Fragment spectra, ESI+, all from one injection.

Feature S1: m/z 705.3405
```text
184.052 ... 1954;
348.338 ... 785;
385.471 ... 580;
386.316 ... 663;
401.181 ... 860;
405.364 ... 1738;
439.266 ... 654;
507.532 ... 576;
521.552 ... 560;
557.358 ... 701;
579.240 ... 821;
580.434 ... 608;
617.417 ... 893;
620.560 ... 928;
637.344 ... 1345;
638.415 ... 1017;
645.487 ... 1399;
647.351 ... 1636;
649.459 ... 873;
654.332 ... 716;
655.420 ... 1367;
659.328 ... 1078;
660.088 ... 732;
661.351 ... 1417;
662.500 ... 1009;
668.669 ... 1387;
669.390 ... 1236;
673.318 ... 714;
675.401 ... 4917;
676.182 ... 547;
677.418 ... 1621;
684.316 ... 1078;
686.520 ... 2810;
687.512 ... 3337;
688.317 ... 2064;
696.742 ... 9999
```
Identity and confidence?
Precursor loses NH3 to 688.317, CO2 to 661.351. Retention 480 s.

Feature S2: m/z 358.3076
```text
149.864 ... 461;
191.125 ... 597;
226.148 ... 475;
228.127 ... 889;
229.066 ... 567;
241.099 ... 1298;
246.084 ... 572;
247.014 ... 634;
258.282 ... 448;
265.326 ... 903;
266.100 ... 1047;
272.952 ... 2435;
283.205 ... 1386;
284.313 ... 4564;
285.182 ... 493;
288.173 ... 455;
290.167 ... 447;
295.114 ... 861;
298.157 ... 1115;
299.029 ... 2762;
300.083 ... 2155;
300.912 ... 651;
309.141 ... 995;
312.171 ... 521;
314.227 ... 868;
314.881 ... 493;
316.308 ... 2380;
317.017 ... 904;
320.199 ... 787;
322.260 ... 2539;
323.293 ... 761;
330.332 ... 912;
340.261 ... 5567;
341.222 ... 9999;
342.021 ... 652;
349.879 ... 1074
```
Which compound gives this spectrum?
The ion is C22H41NNaO+. Another ion of the same compound would help confirm this. Retention 729 s.

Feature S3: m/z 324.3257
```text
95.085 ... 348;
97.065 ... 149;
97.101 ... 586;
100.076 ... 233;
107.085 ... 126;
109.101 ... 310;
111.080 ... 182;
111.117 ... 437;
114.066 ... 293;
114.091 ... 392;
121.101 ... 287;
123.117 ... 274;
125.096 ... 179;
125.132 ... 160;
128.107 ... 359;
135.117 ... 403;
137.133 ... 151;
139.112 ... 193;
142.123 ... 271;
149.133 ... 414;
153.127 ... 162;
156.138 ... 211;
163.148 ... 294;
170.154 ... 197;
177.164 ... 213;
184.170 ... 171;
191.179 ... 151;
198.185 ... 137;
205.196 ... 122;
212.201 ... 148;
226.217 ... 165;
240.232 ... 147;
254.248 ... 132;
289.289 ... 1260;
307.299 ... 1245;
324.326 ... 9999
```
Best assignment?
Ion C21H42NO+, likely [M+H]+ of C21H41NO; structure open. Retention 767 s.
Annotated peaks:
- m/z 95.085 C7H11+
- m/z 97.065 C6H9O+
- m/z 97.101 C7H13+
- m/z 100.076 C5H10NO+
- m/z 107.085 C8H11+
- m/z 109.101 C8H13+
- m/z 111.080 C7H11O+
- m/z 111.117 C8H15+
- m/z 114.091 C6H12NO+
- m/z 121.101 C9H13+
- m/z 123.117 C9H15+
- m/z 125.096 C8H13O+
- m/z 125.132 C9H17+
- m/z 128.107 C7H14NO+
- m/z 135.117 C10H15+
- m/z 137.133 C10H17+
- m/z 139.112 C9H15O+
- m/z 142.123 C8H16NO+
- m/z 149.133 C11H17+
- m/z 153.127 C10H17O+
- m/z 156.138 C9H18NO+
- m/z 163.148 C12H19+
- m/z 170.154 C10H20NO+
- m/z 177.164 C13H21+
- m/z 184.170 C11H22NO+
- m/z 198.185 C12H24NO+
- m/z 212.201 C13H26NO+
- m/z 226.217 C14H28NO+
- m/z 240.232 C15H30NO+
- m/z 254.248 C16H32NO+
- m/z 289.289 C21H37+
- m/z 307.299 C21H39O+
- m/z 324.326 precursor

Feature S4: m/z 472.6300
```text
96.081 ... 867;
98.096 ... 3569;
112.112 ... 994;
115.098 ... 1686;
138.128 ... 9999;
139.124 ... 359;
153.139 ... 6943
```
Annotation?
By mass alone: 153.139 C9H17N2+, 138.128 C9H16N+, 115.098 C4H11N4+, 112.112 C7H14N+, 98.096 C6H12N+, 96.081 C6H10N+. Retention 811 s.

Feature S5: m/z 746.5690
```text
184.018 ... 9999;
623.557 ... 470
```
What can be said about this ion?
Tentative composition C41H81NO8P+. A better scan would help confirm this. Some main peaks are unassigned, so the spectrum may be mixed. Retention 1171 s.

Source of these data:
Organism or sample type: Homo sapiens
Mass spectrometer: LTQ Velos ETD
Method: lipidomics LC-MS/MS positive mode
Material: cerebrospinal fluid
Clinical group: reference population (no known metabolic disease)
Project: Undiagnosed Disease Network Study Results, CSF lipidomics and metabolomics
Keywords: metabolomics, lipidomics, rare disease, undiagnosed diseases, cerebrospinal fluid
